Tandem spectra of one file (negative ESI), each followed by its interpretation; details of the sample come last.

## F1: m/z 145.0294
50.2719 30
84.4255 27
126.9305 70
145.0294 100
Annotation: Ion formula probably C9H5O2-. Possibly formed in the source. Elutes at 15.0 min. Energy setting: 40.

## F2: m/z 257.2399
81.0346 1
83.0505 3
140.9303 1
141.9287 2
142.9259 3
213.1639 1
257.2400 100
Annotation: No formula scored well. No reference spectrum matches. Elutes at 15.1 min. Energy setting: 40.

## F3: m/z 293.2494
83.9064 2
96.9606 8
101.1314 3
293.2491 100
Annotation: Ion formula probably C19H33O2-. Elutes at 15.1 min. Energy setting: 40.

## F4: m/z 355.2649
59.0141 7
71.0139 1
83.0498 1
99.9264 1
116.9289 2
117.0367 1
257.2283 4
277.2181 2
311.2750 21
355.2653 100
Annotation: A weak lead: FA 24:6, C24H36O2, [M-H]-. Elutes at 15.1 min. Energy setting: 40.
Peaks: 355.2653 C24H35O2- (precursor); 311.2750 C23H35-; 277.2181 C18H29O2-; 257.2283 C19H29-; 83.0498 C5H7O-; 71.0139 C3H3O2-; 59.0141 C2H3O2-

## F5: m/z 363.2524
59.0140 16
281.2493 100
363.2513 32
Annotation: Ion formula probably C20H36NaO4-. Another ion of the same compound would help confirm this. Elutes at 15.1 min. Energy setting: 40.
Peaks: 363.2513 C20H36NaO4- (precursor); 281.2493 C18H33O2-; 59.0140 C2H3O2-

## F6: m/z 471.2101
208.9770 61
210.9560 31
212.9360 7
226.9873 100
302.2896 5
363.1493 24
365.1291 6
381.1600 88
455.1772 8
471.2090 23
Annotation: Ranked ion formulas (unconfirmed): C20H39O8S2- 0.46. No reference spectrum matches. Elutes at 15.1 min. Energy setting: 40.

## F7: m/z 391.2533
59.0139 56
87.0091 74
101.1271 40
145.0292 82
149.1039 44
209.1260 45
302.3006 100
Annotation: Ion formula probably C20H39O5S-. Another ion of the same compound would help confirm this. Some main peaks are unassigned, so the spectrum may be mixed. Elutes at 15.1 min. Energy setting: 40.

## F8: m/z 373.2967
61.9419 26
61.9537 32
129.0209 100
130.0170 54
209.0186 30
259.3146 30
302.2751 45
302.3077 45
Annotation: Ion formula probably C21H41O5-. Some main peaks are unassigned, so the spectrum may be mixed. Elutes at 15.3 min. Energy setting: 40.

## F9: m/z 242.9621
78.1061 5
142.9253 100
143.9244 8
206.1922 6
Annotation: Likely inorganic or metal-containing ion. The spectrum may be mixed. Elutes at 15.3 min. Energy setting: 40.

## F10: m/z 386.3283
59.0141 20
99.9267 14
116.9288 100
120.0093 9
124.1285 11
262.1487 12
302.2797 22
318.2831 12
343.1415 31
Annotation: Ion formula probably C22H44NO4-. Another ion of the same compound would help confirm this. Some main peaks are unassigned, so the spectrum may be mixed. Elutes at 15.3 min. Energy setting: 40.

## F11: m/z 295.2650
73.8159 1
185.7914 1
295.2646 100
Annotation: Ion formula probably C19H35O2-. This scan alone may not settle the call. Elutes at 15.5 min. Energy setting: 40.

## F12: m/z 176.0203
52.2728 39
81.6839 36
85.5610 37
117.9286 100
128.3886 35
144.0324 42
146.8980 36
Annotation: Likely inorganic or metal-containing ion. Elutes at 15.5 min. Energy setting: 40.

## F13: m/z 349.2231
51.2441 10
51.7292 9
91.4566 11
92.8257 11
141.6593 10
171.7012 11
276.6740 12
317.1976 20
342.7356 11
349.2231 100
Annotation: Ion formula probably C17H33O7-. This scan alone may not settle the call. Elutes at 15.6 min. Energy setting: 40.

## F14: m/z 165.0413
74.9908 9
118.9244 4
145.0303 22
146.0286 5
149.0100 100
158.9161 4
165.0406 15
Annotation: Ranked ion formulas (unconfirmed): C6H13OS2- 0.48. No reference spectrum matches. Elutes at 15.7 min. Energy setting: 40.

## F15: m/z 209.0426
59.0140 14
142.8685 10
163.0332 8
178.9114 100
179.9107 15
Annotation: Likely inorganic or metal-containing ion. The spectrum may be mixed. Elutes at 15.7 min. Energy setting: 40.

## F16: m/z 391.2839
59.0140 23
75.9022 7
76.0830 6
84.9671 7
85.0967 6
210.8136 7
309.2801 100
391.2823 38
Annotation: Ion formula probably C22H40NaO4-. Another ion of the same compound would help confirm this. Elutes at 15.7 min. Energy setting: 40.
Peaks: 391.2823 C22H40NaO4- (precursor); 309.2801 C20H37O2-; 59.0140 C2H3O2-

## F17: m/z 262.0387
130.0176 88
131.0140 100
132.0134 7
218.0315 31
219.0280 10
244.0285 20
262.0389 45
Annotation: Likely metal adduct ion. Elutes at 15.7 min. Energy setting: 40.

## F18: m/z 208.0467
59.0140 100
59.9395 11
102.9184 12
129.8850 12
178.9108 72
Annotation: Ion formula probably C6H10NO7-. Some main peaks are unassigned, so the spectrum may be mixed. The spectrum may be mixed. Elutes at 15.7 min. Energy setting: 40.

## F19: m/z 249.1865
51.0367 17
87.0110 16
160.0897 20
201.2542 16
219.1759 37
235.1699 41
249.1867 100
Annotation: Ion C16H25O2-, likely [M-H]- of C16H26O2; structure open. Elutes at 15.9 min. Energy setting: 40.

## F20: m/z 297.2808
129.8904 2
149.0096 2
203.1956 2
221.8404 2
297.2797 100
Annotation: The ion is C19H37O2-. Elutes at 15.9 min. Energy setting: 40.

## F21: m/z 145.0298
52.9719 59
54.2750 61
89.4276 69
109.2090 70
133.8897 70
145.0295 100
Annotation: The ion is C9H5O2-. This scan alone may not settle the call. Some main peaks are unassigned, so the spectrum may be mixed. Elutes at 16.1 min. Energy setting: 40.

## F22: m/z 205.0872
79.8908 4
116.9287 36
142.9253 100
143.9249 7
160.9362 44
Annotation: Likely inorganic or metal-containing ion. Elutes at 16.1 min. Energy setting: 40.

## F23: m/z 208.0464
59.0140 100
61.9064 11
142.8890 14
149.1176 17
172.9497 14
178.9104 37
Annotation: Ion formula probably C6H10NO7-. This scan alone may not settle the call. The spectrum may be mixed. Elutes at 16.1 min. Energy setting: 40.
Peaks: 59.0140 C2H3O2-

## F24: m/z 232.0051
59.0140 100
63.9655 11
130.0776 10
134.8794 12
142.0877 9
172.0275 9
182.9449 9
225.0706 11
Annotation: No formula scored well. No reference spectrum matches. The spectrum may be mixed. Elutes at 16.1 min. Energy setting: 40.

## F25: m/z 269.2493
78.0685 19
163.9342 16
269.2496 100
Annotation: Ion formula probably C17H33O2-. Possibly formed in the source. Elutes at 16.3 min. Energy setting: 40.

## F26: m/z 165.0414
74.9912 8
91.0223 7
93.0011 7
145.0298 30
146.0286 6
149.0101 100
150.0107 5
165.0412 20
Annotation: Ranked ion formulas (unconfirmed): C6H13OS2- 0.59. The first would be C6H14OS2 as [M-H]-. Under C6H13OS2-: fragment formulas: 149.0101 C5H9OS2-, 91.0223 C3H7OS-, 74.9912 C2H3OS-. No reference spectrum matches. Elutes at 16.3 min. Energy setting: 40.

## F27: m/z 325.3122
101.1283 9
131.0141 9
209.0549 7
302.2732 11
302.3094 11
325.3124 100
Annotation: Ion formula probably C21H41O2-. Elutes at 16.5 min. Energy setting: 40.

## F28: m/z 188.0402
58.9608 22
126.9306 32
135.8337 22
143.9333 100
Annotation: Likely inorganic or metal-containing ion. Elutes at 16.5 min. Energy setting: 40.

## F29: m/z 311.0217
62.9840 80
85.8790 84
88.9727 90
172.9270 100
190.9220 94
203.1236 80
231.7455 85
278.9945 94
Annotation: Likely inorganic or metal-containing ion. Elutes at 16.6 min. Energy setting: 40.

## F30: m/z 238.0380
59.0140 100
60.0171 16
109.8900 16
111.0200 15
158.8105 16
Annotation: No formula scored well. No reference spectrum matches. Elutes at 16.7 min. Energy setting: 40.

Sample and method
Instrument: Thermo Q Exactive HF hybrid Orbitrap
Study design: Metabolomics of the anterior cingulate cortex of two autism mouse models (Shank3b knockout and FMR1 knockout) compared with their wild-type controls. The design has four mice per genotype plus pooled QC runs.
Run type: pooled QC
Sample metadata: material: Brain cortex; chromatography: Reversed phase; Thermo Hypersil GOLD aQ (100 x 2.1mm,1.9um)
Project: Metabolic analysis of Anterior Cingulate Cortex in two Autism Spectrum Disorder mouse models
